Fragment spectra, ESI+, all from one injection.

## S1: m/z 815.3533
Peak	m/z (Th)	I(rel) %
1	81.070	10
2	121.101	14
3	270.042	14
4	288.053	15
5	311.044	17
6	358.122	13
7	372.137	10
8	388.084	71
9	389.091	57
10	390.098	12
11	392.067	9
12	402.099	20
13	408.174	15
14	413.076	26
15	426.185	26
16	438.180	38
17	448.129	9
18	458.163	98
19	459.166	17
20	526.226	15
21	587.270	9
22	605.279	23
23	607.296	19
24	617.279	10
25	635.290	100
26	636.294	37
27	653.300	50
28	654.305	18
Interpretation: Losses from the precursor: C6H10O5 to 653.300, C6H12O6 to 635.290. Fragments with one fitting formula: 121.101 C9H13+, 81.070 C6H9+. RT = 4.9 min

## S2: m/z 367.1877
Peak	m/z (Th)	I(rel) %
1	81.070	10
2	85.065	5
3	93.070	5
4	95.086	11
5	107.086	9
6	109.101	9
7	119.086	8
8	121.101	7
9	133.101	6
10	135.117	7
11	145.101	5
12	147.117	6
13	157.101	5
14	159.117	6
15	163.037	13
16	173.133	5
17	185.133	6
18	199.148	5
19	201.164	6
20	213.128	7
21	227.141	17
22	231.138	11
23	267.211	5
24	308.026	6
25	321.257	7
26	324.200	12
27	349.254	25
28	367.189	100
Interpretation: Likely formula C21H28O4 ([M+Na]+, ion C21H28NaO4+). Estimated probability 0.94. RT = 4.9 min.
Peak assignments: 367.189 C21H28NaO4+ (precursor); 231.138 C15H19O2+; 227.141 C14H20NaO+; 213.128 C15H17O+; 201.164 C15H21+; 199.148 C15H19+; 185.133 C14H17+; 173.133 C13H17+; 163.037 C7H8NaO3+; 159.117 C12H15+; 157.101 C12H13+; 147.117 C11H15+; 145.101 C11H13+; 135.117 C10H15+; 133.101 C10H13+; 121.101 C9H13+; 119.086 C9H11+; 109.101 C8H13+; 107.086 C8H11+; 95.086 C7H11+; 93.070 C7H9+; 85.065 C5H9O+; 81.070 C6H9+

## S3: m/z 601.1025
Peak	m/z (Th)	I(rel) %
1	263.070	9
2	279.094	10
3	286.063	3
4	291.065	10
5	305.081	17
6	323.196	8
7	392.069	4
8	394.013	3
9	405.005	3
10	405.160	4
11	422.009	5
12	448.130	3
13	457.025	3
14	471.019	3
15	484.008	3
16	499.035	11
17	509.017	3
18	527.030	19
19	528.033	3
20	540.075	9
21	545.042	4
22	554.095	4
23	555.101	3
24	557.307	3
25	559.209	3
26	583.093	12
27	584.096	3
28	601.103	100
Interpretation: Losses from the precursor: H2O to 583.093. Tentative formulas, best first: C29H21N4O9S+ 0.25. RT = 5.0 min

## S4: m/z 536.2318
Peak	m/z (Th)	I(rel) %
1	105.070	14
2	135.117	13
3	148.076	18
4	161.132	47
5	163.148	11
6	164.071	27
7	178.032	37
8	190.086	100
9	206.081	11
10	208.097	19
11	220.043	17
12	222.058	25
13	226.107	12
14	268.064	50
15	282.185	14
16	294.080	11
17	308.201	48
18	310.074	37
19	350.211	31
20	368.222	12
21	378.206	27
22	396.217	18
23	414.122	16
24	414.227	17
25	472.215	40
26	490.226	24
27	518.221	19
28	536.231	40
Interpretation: Best ion formula, uncertain: C27H38NO8S+. Estimated probability 0.77. RT = 5.0 min.
Peak assignments: 536.231 C27H38NO8S+ (precursor); 518.221 C27H36NO7S+; 490.226 C26H36NO6S+; 472.215 C26H34NO5S+; 414.227 C24H32NO5+; 414.122 C18H24NO8S+; 396.217 C24H30NO4+; 378.206 C24H28NO3+; 368.222 C23H30NO3+; 350.211 C23H28NO2+; 310.074 C14H16NO5S+; 308.201 C21H26NO+; 294.080 C14H16NO4S+; 282.185 C19H24NO+; 268.064 C12H14NO4S+; 226.107 C11H16NO4+; 222.058 C11H12NO2S+; 220.043 C11H10NO2S+; 208.097 C11H14NO3+; 206.081 C11H12NO3+; 190.086 C11H12NO2+; 178.032 C9H8NOS+; 164.071 C9H10NO2+; 163.148 C12H19+; 161.132 C12H17+; 148.076 C9H10NO+; 135.117 C10H15+; 105.070 C8H9+

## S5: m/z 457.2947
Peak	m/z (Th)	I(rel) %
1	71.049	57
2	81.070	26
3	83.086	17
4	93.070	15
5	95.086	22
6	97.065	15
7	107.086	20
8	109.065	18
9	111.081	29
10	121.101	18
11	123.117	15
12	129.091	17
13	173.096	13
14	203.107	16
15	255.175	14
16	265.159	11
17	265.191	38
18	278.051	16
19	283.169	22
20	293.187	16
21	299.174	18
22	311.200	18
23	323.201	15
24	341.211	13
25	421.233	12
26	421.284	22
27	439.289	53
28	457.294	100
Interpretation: Best ion formula, uncertain: C28H41O5+. Estimated probability 0.77. RT = 5.0 min.
Peak assignments: 457.294 C28H41O5+ (precursor); 341.211 C22H29O3+; 323.201 C22H27O2+; 311.200 C21H27O2+; 283.169 C19H23O2+; 265.159 C19H21O+; 255.175 C18H23O+; 203.107 C13H15O2+; 173.096 C12H13O+; 129.091 C7H13O2+; 123.117 C9H15+; 121.101 C9H13+; 111.081 C7H11O+; 109.065 C7H9O+; 107.086 C8H11+; 97.065 C6H9O+; 95.086 C7H11+; 93.070 C7H9+; 83.086 C6H11+; 81.070 C6H9+; 71.049 C4H7O+

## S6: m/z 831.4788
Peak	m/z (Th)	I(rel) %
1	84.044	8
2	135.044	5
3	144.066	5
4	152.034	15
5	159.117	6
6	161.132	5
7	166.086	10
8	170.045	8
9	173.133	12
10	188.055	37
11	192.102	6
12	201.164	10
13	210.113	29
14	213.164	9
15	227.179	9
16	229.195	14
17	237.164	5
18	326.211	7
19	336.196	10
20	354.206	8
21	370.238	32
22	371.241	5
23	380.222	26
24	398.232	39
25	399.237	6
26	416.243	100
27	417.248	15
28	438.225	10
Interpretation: Best ion formula, uncertain: C48H67N2O10+. Estimated probability 0.81. RT = 5.0 min.
Peak assignments: 416.243 C24H34NO5+; 398.232 C24H32NO4+; 380.222 C24H30NO3+; 370.238 C23H32NO3+; 354.206 C22H28NO3+; 336.196 C22H26NO2+; 326.211 C21H28NO2+; 237.164 C18H21+; 229.195 C17H25+; 227.179 C17H23+; 213.164 C16H21+; 210.113 C11H16NO3+; 201.164 C15H21+; 192.102 C11H14NO2+; 188.055 C7H10NO5+; 173.133 C13H17+; 170.045 C7H8NO4+; 166.086 C9H12NO2+; 161.132 C12H17+; 159.117 C12H15+; 152.034 C7H6NO3+; 144.066 C6H10NO3+; 135.044 C8H7O2+; 84.044 C4H6NO+

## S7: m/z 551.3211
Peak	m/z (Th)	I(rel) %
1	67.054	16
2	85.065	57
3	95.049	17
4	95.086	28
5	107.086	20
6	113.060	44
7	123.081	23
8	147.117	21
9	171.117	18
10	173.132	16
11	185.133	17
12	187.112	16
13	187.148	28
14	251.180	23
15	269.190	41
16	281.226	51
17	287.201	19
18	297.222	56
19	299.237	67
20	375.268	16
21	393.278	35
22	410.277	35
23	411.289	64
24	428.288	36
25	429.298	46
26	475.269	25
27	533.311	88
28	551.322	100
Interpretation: Likely formula C30H46O9 ([M+H]+, ion C30H47O9+). Estimated probability 0.87. RT = 5.0 min.
Peak assignments: 551.322 C30H47O9+ (precursor); 533.311 C30H45O8+; 475.269 C27H39O7+; 411.289 C27H39O3+; 393.278 C27H37O2+; 375.268 C27H35O+; 299.237 C21H31O+; 297.222 C21H29O+; 287.201 C19H27O2+; 281.226 C21H29+; 269.190 C19H25O+; 251.180 C19H23+; 187.148 C14H19+; 187.112 C13H15O+; 185.133 C14H17+; 173.132 C13H17+; 171.117 C13H15+; 147.117 C11H15+; 123.081 C8H11O+; 113.060 C6H9O2+; 107.086 C8H11+; 95.086 C7H11+; 95.049 C6H7O+; 85.065 C5H9O+; 67.054 C5H7+

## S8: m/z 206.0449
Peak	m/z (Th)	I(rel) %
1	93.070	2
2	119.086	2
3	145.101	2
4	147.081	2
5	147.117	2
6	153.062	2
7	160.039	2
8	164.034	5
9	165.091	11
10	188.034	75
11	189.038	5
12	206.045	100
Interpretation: Best ion formula, uncertain: C10H8NO4+. Estimated probability 0.80. RT = 5.0 min.
Peak assignments: 206.045 C10H8NO4+ (precursor); 188.034 C10H6NO3+; 164.034 C8H6NO3+

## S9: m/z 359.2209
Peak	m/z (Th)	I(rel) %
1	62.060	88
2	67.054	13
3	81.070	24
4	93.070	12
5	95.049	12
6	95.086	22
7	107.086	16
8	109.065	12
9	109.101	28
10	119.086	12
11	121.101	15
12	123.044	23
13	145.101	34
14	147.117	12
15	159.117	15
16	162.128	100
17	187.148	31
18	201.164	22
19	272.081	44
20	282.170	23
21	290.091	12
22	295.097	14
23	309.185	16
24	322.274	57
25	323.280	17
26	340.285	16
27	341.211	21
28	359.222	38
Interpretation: Best ion formula, uncertain: C22H31O4+. RT = 5.0 min

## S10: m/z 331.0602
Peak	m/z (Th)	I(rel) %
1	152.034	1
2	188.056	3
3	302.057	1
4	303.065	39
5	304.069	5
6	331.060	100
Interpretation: Best ion formula, uncertain: C20H11O5+. Estimated probability 0.78. RT = 5.0 min.
Ranked candidates for C20H10O5 [M+H]+: O=C1C(O)=c2c(c3ccc(=O)c4c(O)ccc2c4-3)-c2cccc(O)c21: 0.25; other: 0.75
Peak assignments: 331.060 C20H11O5+ (precursor); 303.065 C19H11O4+

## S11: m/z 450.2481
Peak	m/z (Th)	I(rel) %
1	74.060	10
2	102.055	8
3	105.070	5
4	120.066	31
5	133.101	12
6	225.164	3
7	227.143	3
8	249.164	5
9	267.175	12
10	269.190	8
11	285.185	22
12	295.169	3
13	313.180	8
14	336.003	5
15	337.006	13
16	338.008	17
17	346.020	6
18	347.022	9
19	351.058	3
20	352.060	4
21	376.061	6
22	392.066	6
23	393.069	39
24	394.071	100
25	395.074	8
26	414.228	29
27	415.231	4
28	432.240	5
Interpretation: Likely formula C24H35NO7 ([M+H]+, ion C24H36NO7+). RT = 5.0 min

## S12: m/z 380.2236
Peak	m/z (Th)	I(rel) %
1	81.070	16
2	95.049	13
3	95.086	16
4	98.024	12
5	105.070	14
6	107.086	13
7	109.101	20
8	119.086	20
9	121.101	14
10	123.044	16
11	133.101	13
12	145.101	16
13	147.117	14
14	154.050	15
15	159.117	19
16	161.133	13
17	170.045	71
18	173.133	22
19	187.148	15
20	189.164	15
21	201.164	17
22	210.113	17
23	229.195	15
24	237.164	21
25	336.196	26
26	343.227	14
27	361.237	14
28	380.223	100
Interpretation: Best ion formula, uncertain: C24H30NO3+. This scan alone may not settle the call. Estimated probability 0.76. RT = 5.1 min.
Peak assignments: 380.223 C24H30NO3+ (precursor); 336.196 C22H26NO2+; 237.164 C18H21+; 229.195 C17H25+; 210.113 C11H16NO3+; 201.164 C15H21+; 189.164 C14H21+; 187.148 C14H19+; 173.133 C13H17+; 161.133 C12H17+; 159.117 C12H15+; 154.050 C7H8NO3+; 147.117 C11H15+; 145.101 C11H13+; 133.101 C10H13+; 123.044 C7H7O2+; 121.101 C9H13+; 119.086 C9H11+; 109.101 C8H13+; 107.086 C8H11+; 105.070 C8H9+; 98.024 C4H4NO2+; 95.086 C7H11+; 95.049 C6H7O+; 81.070 C6H9+

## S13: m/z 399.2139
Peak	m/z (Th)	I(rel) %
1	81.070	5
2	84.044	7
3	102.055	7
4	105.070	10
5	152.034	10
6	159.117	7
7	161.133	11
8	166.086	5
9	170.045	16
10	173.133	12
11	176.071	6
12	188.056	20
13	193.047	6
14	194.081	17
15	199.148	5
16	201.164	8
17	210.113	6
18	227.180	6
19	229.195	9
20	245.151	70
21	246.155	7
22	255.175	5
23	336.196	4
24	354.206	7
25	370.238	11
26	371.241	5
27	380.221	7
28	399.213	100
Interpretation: Likely formula C22H32O5 ([M+Na]+, ion C22H32NaO5+). This scan alone may not settle the call. Estimated probability 0.92. RT = 5.1 min.
Peak assignments: 399.213 C22H32NaO5+ (precursor); 255.175 C18H23O+; 245.151 C14H22NaO2+; 229.195 C17H25+; 227.180 C17H23+; 201.164 C15H21+; 199.148 C15H19+; 193.047 C8H10NaO4+; 173.133 C13H17+; 161.133 C12H17+; 159.117 C12H15+; 105.070 C8H9+; 81.070 C6H9+

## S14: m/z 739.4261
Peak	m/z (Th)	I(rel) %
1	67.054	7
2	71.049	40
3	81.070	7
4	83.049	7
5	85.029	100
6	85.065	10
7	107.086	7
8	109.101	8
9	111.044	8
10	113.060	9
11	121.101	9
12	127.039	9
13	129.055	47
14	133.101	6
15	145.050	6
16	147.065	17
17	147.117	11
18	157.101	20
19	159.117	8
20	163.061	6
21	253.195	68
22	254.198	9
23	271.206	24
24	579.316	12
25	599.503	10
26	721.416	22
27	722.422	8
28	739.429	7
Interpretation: [M+H]+ of C39H62O13; a weak lead is CC1OC(OC2C(OC3CCC4(C)C(=CCC5C4CCC4(C)C5CC5OC6(CCC(CO)CO6)C(C)C54)C3)OC(CO)C(O)C2O)C(O)C(O)C1O or something close to it. Likely class: Steroids and steroid derivatives. Estimated probability 0.52. RT = 5.1 min.
Peak assignments: 739.429 C39H63O13+ (precursor); 721.416 C39H61O12+; 579.316 C31H47O10+; 271.206 C19H27O+; 253.195 C19H25+; 163.061 C6H11O5+; 159.117 C12H15+; 157.101 C12H13+; 147.117 C11H15+; 147.065 C6H11O4+; 145.050 C6H9O4+; 133.101 C10H13+; 129.055 C6H9O3+; 127.039 C6H7O3+; 121.101 C9H13+; 113.060 C6H9O2+; 111.044 C6H7O2+; 109.101 C8H13+; 107.086 C8H11+; 85.065 C5H9O+; 85.029 C4H5O2+; 83.049 C5H7O+; 81.070 C6H9+; 71.049 C4H7O+; 67.054 C5H7+

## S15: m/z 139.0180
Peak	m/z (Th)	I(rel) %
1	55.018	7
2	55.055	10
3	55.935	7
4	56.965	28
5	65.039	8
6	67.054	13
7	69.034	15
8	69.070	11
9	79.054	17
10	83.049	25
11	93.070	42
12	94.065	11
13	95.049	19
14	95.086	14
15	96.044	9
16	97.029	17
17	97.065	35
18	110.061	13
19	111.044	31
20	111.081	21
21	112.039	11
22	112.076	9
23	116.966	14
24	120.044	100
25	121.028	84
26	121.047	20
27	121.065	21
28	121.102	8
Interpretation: Reads as calcium adduct ion (CaC4H7N2O+). This scan alone may not settle the call. Estimated probability 0.77. RT = 5.1 min

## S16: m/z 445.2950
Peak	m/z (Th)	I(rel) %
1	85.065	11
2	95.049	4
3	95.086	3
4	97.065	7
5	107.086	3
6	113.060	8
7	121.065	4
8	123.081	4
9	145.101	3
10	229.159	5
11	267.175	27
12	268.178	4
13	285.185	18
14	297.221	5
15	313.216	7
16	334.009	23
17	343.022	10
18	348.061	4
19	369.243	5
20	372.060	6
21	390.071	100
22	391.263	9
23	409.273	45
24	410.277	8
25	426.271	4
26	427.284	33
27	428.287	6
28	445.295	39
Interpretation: Likely formula C27H40O5 ([M+H]+, ion C27H41O5+). Estimated probability 0.81. RT = 5.1 min.
Peak assignments: 445.295 C27H41O5+ (precursor); 427.284 C27H39O4+; 409.273 C27H37O3+; 391.263 C27H35O2+; 369.243 C24H33O3+; 313.216 C21H29O2+; 297.221 C21H29O+; 285.185 C19H25O2+; 267.175 C19H23O+; 229.159 C16H21O+; 123.081 C8H11O+; 113.060 C6H9O2+; 97.065 C6H9O+; 85.065 C5H9O+

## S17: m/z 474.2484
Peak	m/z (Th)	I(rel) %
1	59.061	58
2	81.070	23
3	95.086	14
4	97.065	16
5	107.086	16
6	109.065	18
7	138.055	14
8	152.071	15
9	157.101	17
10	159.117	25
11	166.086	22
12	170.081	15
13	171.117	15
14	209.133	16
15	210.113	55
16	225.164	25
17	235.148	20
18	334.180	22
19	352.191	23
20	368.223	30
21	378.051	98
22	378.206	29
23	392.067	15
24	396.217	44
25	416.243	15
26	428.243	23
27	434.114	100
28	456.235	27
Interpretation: Losses from the precursor: CH2O2 to 428.243. Fragments with one fitting formula: 171.117 C13H15+, 170.081 C8H12NO3+, 159.117 C12H15+, 157.101 C12H13+, 152.071 C8H10NO2+, 138.055 C7H8NO2+, 109.065 C7H9O+, 107.086 C8H11+, 97.065 C6H9O+, 95.086 C7H11+, 81.070 C6H9+, 59.061 C2H7N2+. RT = 5.1 min

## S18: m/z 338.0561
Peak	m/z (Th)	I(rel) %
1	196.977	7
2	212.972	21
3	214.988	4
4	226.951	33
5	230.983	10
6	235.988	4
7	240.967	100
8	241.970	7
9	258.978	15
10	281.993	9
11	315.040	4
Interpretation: Likely inorganic or metal-containing ion. Estimated probability 0.80. RT = 5.1 min

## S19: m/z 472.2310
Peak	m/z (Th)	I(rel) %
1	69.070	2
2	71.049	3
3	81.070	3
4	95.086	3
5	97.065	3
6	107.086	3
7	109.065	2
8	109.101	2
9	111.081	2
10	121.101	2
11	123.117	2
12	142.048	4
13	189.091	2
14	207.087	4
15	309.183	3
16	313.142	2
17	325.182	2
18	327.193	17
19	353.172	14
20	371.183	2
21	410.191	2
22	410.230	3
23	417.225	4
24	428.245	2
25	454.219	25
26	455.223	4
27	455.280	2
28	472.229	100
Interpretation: Likely formula C24H35NO7 ([M+Na]+, ion C24H35NNaO7+). Estimated probability 0.88. RT = 5.1 min.
Peak assignments: 472.229 C24H35NNaO7+ (precursor); 454.219 C24H33NNaO6+; 417.225 C22H34NaO6+; 410.230 C23H33NNaO4+; 371.183 C20H28NaO5+; 353.172 C20H26NaO4+; 327.193 C19H28NaO3+; 313.142 C17H22NaO4+; 309.183 C19H26NaO2+; 207.087 C8H15O6+; 189.091 C12H13O2+; 142.048 C4H9NNaO3+; 123.117 C9H15+; 121.101 C9H13+; 111.081 C7H11O+; 109.101 C8H13+; 109.065 C7H9O+; 107.086 C8H11+; 97.065 C6H9O+; 95.086 C7H11+; 81.070 C6H9+; 71.049 C4H7O+; 69.070 C5H9+

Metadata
Source: Alternaria
Instrument: Q Exactive
Preparation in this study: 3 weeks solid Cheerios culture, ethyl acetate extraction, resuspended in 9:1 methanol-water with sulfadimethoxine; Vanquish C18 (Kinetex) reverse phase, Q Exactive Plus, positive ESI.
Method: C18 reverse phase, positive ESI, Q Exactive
Extract: ethyl acetate
Time: 3 weeks
Material: fungal culture extract
Project: Chemical and Genetic Fungal Diversity
